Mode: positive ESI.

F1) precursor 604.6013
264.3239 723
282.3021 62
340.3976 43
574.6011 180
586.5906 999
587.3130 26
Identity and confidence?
Ion formula probably C40H78NO2+. A better scan would help confirm this. RT 24.3 min.
Fragment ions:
- 586.5906 C40H76NO+ loss of H2O

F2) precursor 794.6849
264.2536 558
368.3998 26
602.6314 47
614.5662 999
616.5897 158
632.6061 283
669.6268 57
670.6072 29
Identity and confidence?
Ion formula probably C48H92NO7+. A better scan would help confirm this. RT 24.3 min.

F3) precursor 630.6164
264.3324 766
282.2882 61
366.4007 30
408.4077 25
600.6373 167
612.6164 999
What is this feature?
Ion formula probably C42H80NO2+. A better scan would help confirm this. Some main peaks are unassigned, so the spectrum may be mixed. RT 24.3 min.

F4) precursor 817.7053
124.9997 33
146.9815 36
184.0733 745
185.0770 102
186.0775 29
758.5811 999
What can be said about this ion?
Ion formula probably C47H96N2O6P+. What was isolated is the M+2 isotope of that ion. RT 24.2 min.

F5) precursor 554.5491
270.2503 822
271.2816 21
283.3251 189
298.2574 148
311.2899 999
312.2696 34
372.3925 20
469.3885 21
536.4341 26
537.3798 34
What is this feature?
Ion formula probably C35H72NO3+. A better scan would help confirm this. RT 24.2 min.

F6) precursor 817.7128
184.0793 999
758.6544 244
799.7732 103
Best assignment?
Ion formula probably C47H98N2O6P+. A better scan would help confirm this. Some main peaks are unassigned, so the spectrum may be mixed. RT 24.4 min.

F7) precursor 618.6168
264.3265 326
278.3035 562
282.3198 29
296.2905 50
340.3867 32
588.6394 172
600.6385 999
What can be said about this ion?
Ion formula probably C41H80NO2+. A better scan would help confirm this. Some main peaks are unassigned, so the spectrum may be mixed. RT 24.6 min.

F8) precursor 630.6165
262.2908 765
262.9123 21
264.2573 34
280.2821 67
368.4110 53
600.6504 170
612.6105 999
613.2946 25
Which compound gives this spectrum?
Ion formula probably C42H80NO2+. A better scan would help confirm this. RT 24.5 min.

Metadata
Organism or sample type: Homo sapiens
Material: plasma
Extract: modified Folch chloroform/methanol
Method: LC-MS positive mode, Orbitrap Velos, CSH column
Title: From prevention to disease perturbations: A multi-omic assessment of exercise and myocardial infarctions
